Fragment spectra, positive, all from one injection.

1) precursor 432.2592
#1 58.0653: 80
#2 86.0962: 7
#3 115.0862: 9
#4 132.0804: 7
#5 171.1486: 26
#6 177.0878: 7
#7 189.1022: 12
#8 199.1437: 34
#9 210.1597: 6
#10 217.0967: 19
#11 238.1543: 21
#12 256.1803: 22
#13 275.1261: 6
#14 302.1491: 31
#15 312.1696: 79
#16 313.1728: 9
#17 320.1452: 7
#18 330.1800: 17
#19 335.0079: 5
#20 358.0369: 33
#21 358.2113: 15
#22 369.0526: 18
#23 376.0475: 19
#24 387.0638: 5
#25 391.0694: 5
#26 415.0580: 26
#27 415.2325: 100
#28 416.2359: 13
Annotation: [M+NH4]+ of C22H30N4O4; a weak lead is Tentoxin, CC(C)CC1NC(=O)C(C)N(C)C(=O)CNC(=O)C(=Cc2ccccc2)N(C)C1=O or something close to it. Likely class: Carboxylic acids and derivatives. (p = 0.66). Elutes at 276 s.
Peaks: 58.0653: C3H8N+ | 86.0962: C5H12N+ | 115.0862: C5H11N2O+ | 132.0804: C9H10N+ | 171.1486: C9H19N2O+ | 189.1022: C11H13N2O+ | 199.1437: C10H19N2O2+ | 210.1597: C11H20N3O+ | 217.0967: C12H13N2O2+ | 238.1543: C12H20N3O2+ | 256.1803: C16H22N3+ | 302.1491: C16H20N3O3+ | 312.1696: C18H22N3O2+ | 330.1800: C18H24N3O3+ | 358.2113: C20H28N3O3+ (C2H6N2O lost) | 415.2325: C22H31N4O4+ (NH3 lost)
Candidates for C22H30N4O4 [M+NH4]+, with the chance of each: 0.66 Tentoxin, CC(C)CC1NC(=O)C(C)N(C)C(=O)CNC(=O)C(=Cc2ccccc2)N(C)C1=O | 0.34 none of these

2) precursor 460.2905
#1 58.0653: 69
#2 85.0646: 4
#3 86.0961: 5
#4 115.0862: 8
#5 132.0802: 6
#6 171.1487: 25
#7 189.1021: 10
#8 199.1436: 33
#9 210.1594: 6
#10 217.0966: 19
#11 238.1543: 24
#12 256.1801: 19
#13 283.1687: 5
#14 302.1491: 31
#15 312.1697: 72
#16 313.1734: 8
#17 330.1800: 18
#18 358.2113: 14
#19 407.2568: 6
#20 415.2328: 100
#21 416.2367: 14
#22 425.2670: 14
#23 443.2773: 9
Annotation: Neutral losses: C2H7N to 415.2328. Low-mass fragments fit 171.1487 C9H19N2O+, 132.0802 C9H10N+, 115.0862 C5H11N2O+, 86.0961 C5H12N+, 58.0653 C3H8N+. Formula candidates: C24H38N5O4+ (score 0.22, explains 86%). Elutes at 276 s.

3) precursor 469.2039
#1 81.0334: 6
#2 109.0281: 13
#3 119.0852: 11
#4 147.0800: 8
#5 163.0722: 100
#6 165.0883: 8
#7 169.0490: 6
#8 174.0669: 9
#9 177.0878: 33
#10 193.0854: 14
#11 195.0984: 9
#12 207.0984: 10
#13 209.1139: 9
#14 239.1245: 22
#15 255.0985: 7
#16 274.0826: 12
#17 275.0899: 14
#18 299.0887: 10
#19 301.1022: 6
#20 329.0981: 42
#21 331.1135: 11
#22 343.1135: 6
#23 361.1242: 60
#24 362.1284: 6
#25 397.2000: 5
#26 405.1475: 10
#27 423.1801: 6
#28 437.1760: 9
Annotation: Low-mass fragments fit 169.0490 C8H9O4+, 119.0852 C9H11+, 109.0281 C6H5O2+, 81.0334 C5H5O+. Elutes at 276 s.

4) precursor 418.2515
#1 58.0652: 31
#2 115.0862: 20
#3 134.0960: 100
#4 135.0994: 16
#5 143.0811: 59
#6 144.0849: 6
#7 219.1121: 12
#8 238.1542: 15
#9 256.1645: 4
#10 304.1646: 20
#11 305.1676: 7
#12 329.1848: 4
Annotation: Ion C22H33N4O4+, likely [M+H]+ of C22H32N4O4; structure open. What was isolated is the M+1 isotope of that ion. (p = 0.90). Elutes at 278 s.

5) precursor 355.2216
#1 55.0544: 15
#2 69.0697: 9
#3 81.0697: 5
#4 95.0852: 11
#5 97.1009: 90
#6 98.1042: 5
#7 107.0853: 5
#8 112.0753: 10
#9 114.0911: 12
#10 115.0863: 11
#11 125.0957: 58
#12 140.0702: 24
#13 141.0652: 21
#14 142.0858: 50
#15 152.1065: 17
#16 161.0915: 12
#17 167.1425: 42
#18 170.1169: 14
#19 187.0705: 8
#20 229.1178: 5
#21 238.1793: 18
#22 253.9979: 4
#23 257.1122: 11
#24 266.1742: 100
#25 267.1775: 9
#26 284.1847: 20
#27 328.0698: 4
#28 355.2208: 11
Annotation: Ion C18H31N2O5+, likely [M+H]+ of C18H30N2O5; structure open. (p = 0.71). Elutes at 279 s.
Peaks: 55.0544: C4H7+ | 69.0697: C5H9+ | 81.0697: C6H9+ | 95.0852: C7H11+ | 97.1009: C7H13+ | 107.0853: C8H11+ | 112.0753: C6H10NO+ | 114.0911: C6H12NO+ | 115.0863: C5H11N2O+ | 125.0957: C8H13O+ | 140.0702: C7H10NO2+ | 141.0652: C6H9N2O2+ | 142.0858: C7H12NO2+ | 152.1065: C9H14NO+ | 161.0915: C6H13N2O3+ | 167.1425: C11H19O+ | 170.1169: C9H16NO2+ | 187.0705: C7H11N2O4+ | 229.1178: C10H17N2O4+ | 238.1793: C14H24NO2+ | 257.1122: C11H17N2O5+ (C7H14 lost) | 266.1742: C15H24NO3+ (C3H7NO2 lost) | 284.1847: C15H26NO4+ (C3H5NO lost) | 355.2208: C18H31N2O5+ (precursor)
Candidates for C18H30N2O5 [M+H]+, with the chance of each: 0.20 CCC(C)C1OC(=O)C(C)NC(=O)CN(C)C(=O)C(C)(C)C(=O)C1C | 0.80 none of these

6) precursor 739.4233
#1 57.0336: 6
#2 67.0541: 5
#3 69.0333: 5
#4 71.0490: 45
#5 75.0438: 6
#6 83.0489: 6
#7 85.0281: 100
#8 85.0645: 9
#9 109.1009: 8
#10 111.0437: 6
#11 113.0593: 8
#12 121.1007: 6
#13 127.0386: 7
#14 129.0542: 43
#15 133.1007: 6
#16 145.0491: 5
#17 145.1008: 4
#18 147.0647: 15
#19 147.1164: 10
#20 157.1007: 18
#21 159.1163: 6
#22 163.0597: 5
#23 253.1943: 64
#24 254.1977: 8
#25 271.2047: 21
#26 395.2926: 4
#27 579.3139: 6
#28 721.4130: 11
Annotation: [M+H]+ of C39H62O13; a weak lead is CC1OC(OC2C(OC3CCC4(C)C(=CCC5C4CCC4(C)C5CC5OC6(CCC(CO)CO6)C(C)C54)C3)OC(CO)C(O)C2O)C(O)C(O)C1O or something close to it. Likely class: Steroids and steroid derivatives. (p = 0.52). Elutes at 279 s.
Peaks: 57.0336: C3H5O+ | 67.0541: C5H7+ | 69.0333: C4H5O+ | 71.0490: C4H7O+ | 75.0438: C3H7O2+ | 83.0489: C5H7O+ | 85.0281: C4H5O2+ | 85.0645: C5H9O+ | 109.1009: C8H13+ | 111.0437: C6H7O2+ | 113.0593: C6H9O2+ | 121.1007: C9H13+ | 127.0386: C6H7O3+ | 129.0542: C6H9O3+ | 133.1007: C10H13+ | 145.0491: C6H9O4+ | 145.1008: C11H13+ | 147.0647: C6H11O4+ | 147.1164: C11H15+ | 157.1007: C12H13+ | 159.1163: C12H15+ | 163.0597: C6H11O5+ | 253.1943: C19H25+ | 271.2047: C19H27O+ | 395.2926: C27H39O2+ | 579.3139: C31H47O10+ | 721.4130: C39H61O12+ (H2O lost)

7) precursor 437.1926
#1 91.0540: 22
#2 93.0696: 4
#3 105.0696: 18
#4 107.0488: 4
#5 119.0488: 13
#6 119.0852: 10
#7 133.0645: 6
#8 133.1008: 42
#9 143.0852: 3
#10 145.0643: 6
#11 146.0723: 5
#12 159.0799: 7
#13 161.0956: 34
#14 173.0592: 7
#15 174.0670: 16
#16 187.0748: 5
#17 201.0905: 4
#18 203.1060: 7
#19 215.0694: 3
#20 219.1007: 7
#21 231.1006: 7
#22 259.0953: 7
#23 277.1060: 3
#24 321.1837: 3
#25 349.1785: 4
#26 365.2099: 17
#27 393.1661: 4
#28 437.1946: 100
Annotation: Low-mass fragments fit 143.0852 C11H11+, 133.1008 C10H13+, 119.0852 C9H11+, 107.0488 C7H7O+, 105.0696 C8H9+, 93.0696 C7H9+, 91.0540 C7H7+. Often a marker: 91.0540 (benzyl or tropylium); isomers are possible. Formula candidates: C24H30NaO6+ (score 0.17, explains 100%). Elutes at 279 s.

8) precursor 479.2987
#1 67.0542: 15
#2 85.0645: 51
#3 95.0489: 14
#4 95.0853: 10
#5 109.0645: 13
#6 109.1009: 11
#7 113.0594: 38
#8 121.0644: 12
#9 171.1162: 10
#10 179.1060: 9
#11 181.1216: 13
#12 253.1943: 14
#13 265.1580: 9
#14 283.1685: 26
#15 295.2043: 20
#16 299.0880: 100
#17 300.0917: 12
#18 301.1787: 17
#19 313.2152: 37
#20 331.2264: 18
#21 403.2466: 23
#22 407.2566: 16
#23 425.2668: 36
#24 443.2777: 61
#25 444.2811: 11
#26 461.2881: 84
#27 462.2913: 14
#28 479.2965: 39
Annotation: Ion C27H43O7+, likely [M+H]+ of C27H42O7; structure open. Likely class: Steroids and steroid derivatives. (p = 0.83). Elutes at 280 s.
Peaks: 67.0542: C5H7+ | 85.0645: C5H9O+ | 95.0489: C6H7O+ | 95.0853: C7H11+ | 109.0645: C7H9O+ | 109.1009: C8H13+ | 113.0594: C6H9O2+ | 121.0644: C8H9O+ | 171.1162: C13H15+ | 179.1060: C11H15O2+ | 181.1216: C11H17O2+ | 253.1943: C19H25+ | 301.1787: C19H25O3+ | 313.2152: C21H29O2+ | 331.2264: C21H31O3+ | 403.2466: C24H35O5+ (C3H8O2 lost) | 407.2566: C27H35O3+ (H8O4 lost) | 425.2668: C27H37O4+ (3 H2O lost) | 443.2777: C27H39O5+ (2 H2O lost) | 461.2881: C27H41O6+ (H2O lost) | 479.2965: C27H43O7+ (precursor)

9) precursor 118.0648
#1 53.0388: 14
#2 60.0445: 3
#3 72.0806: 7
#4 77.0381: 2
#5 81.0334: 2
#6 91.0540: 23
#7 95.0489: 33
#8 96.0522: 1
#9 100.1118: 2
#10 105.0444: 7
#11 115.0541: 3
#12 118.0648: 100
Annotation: Composition C8H8N+; not identified further. Elutes at 281 s.

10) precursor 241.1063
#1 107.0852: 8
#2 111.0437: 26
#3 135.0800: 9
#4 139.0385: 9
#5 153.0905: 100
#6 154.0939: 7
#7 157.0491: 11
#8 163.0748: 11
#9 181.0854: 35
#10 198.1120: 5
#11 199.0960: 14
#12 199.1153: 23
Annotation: Ion C12H17O5+, likely [M+H]+ of C12H16O5; structure open. (p = 0.90). Elutes at 281 s.
Peaks: 107.0852: C8H11+ | 111.0437: C6H7O2+ | 135.0800: C9H11O+ | 139.0385: C7H7O3+ | 153.0905: C9H13O2+ (C3H4O3 lost) | 157.0491: C7H9O4+ (C5H8O lost) | 163.0748: C10H11O2+ (C2H6O3 lost) | 181.0854: C10H13O3+ (C2H4O2 lost) | 199.0960: C10H15O4+ (C2H2O lost)

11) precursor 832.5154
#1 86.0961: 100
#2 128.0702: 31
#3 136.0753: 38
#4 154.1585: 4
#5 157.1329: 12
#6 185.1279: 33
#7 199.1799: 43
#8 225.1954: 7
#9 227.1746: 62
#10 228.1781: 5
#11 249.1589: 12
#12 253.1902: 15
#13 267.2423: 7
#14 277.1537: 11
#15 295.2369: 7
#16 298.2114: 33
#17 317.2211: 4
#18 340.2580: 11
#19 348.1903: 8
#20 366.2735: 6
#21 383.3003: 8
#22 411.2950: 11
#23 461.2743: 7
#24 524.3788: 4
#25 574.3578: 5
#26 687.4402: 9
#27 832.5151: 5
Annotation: Best ion formula, uncertain: C42H70N7O10+. (p = 0.56). Elutes at 282 s.
Peaks: 86.0961: C5H12N+ | 128.0702: C6H10NO2+ | 136.0753: C8H10NO+ | 154.1585: C10H20N+ | 157.1329: C8H17N2O+ | 185.1279: C9H17N2O2+ | 199.1799: C11H23N2O+ | 225.1954: C13H25N2O+ | 227.1746: C12H23N2O2+ | 249.1589: C14H21N2O2+ | 253.1902: C14H25N2O2+ | 267.2423: C16H31N2O+ | 277.1537: C15H21N2O3+ | 295.2369: C17H31N2O2+ | 298.2114: C15H28N3O3+ | 317.2211: C19H29N2O2+ | 340.2580: C18H34N3O3+ | 348.1903: C18H26N3O4+ | 366.2735: C20H36N3O3+ | 383.3003: C20H39N4O3+ | 687.4402: C36H59N6O7+ | 832.5151: C42H70N7O10+ (precursor)

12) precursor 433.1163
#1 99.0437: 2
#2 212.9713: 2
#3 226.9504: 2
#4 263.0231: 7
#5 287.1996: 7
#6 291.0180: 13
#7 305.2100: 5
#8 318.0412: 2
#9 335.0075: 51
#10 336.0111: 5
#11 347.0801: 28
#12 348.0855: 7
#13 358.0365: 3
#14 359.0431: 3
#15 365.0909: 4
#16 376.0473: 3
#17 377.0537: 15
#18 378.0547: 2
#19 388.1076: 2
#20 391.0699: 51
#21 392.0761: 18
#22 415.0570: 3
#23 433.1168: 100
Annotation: Neutral losses: C3H6 to 391.0699, C4H8 to 377.0537. Formula candidates: C19H21N4O6S+ (score 0.62, explains 79%). If right, neutral C19H20N4O6S, [M+H]+. Under C19H21N4O6S+: fragments: 391.0699 C16H15N4O6S+, 377.0537 C15H13N4O6S+, 365.0909 C15H17N4O5S+, 359.0431 C15H11N4O5S+, 358.0365 C17H12NO6S+, 347.0801 C15H15N4O4S+, 335.0075 C12H7N4O6S+, 318.0412 C15H12NO5S+, 291.0180 C11H7N4O4S+, 263.0231 C10H7N4O3S+, 99.0437 C5H7O2+. Elutes at 282 s.

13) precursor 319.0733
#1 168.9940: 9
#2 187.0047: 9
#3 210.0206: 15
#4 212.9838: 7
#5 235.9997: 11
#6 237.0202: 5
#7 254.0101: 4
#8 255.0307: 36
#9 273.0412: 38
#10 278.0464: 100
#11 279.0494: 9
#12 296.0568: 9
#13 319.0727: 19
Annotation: Likely iron adduct ion: FeC14H19N2O3+. (p = 0.60). Elutes at 283 s.

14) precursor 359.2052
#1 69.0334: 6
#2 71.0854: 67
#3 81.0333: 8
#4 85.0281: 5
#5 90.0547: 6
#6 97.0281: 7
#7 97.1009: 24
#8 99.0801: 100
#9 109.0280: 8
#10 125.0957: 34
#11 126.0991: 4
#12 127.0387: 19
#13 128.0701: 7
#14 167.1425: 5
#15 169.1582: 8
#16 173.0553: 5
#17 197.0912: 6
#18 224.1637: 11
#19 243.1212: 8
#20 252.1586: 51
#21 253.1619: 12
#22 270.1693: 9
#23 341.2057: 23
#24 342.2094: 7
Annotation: Composition C18H31O7+; not identified further. This scan alone may not settle the call. (p = 0.97). Elutes at 283 s.
Peaks: 69.0334: C4H5O+ | 71.0854: C5H11+ | 81.0333: C5H5O+ | 85.0281: C4H5O2+ | 97.0281: C5H5O2+ | 97.1009: C7H13+ | 99.0801: C6H11O+ | 109.0280: C6H5O2+ | 125.0957: C8H13O+ | 127.0387: C6H7O3+ | 167.1425: C11H19O+ | 169.1582: C11H21O+ | 243.1212: C12H19O5+

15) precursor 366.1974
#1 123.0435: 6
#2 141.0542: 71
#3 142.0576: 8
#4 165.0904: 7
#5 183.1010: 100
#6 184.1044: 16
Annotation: Low-mass fragments fit 141.0542 C7H9O3+, 123.0435 C7H7O2+. Elutes at 284 s.

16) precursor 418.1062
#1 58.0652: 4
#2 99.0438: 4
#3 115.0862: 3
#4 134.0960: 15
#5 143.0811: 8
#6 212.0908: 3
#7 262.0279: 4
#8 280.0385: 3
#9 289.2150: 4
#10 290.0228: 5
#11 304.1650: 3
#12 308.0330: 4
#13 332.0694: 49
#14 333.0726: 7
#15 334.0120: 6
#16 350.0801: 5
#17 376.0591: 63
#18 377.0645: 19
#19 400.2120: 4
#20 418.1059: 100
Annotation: Neutral losses: C3H6 to 376.0591. Low-mass fragments fit 143.0811 C6H11N2O2+, 134.0960 C9H12N+, 99.0438 C5H7O2+, 58.0652 C3H8N+. Elutes at 285 s.

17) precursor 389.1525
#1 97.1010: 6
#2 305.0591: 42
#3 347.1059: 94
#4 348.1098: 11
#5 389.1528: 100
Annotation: Neutral losses: C3H6 to 347.1059. Low-mass fragments fit 97.1010 C7H13+. Elutes at 285 s.

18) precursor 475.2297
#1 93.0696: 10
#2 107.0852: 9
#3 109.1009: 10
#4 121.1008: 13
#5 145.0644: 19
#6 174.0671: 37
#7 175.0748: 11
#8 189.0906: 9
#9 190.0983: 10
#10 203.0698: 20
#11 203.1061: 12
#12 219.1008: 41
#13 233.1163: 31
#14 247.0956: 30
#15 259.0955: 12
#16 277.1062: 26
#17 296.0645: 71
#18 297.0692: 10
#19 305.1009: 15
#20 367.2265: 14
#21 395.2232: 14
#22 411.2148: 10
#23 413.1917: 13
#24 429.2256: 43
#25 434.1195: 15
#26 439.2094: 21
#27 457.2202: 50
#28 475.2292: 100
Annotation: Ion C24H36NaO8+, likely [M+Na]+ of C24H36O8; structure open. This ion alone may not settle the call. (p = 0.77). Elutes at 286 s.
Peaks: 93.0696: C7H9+ | 107.0852: C8H11+ | 109.1009: C8H13+ | 121.1008: C9H13+ | 145.0644: C10H9O+ | 174.0671: C11H10O2+• | 175.0748: C11H11O2+ | 189.0906: C12H13O2+ | 190.0983: C12H14O2+• | 203.0698: C12H11O3+ | 203.1061: C13H15O2+ | 219.1008: C13H15O3+ | 233.1163: C14H17O3+ | 247.0956: C14H15O4+ | 259.0955: C15H15O4+ | 277.1062: C15H17O5+ | 305.1009: C16H17O6+ | 413.1917: C22H30NaO6+ (C2H6O2 lost) | 475.2292: C24H36NaO8+ (precursor)

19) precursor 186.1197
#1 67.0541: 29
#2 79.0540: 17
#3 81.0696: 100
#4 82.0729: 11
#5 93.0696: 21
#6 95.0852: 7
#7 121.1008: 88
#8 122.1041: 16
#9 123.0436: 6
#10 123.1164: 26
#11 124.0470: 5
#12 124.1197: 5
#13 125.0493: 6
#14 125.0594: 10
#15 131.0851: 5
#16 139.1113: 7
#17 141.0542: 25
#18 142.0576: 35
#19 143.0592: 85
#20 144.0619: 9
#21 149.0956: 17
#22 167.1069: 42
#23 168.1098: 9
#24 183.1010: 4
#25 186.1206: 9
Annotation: Ion C10H17O3+, likely [M+H]+ of C10H16O3; structure open. What was isolated is the M+1 isotope of that ion. (p = 0.88). Elutes at 287 s.

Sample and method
Organism: Alternaria
Instrument: Q Exactive
This injection: time: 3 weeks; method: C18 reverse phase, positive ESI, Q Exactive; material: fungal culture extract; extract: ethyl acetate
Title: Chemical and Genetic Fungal Diversity
MassIVE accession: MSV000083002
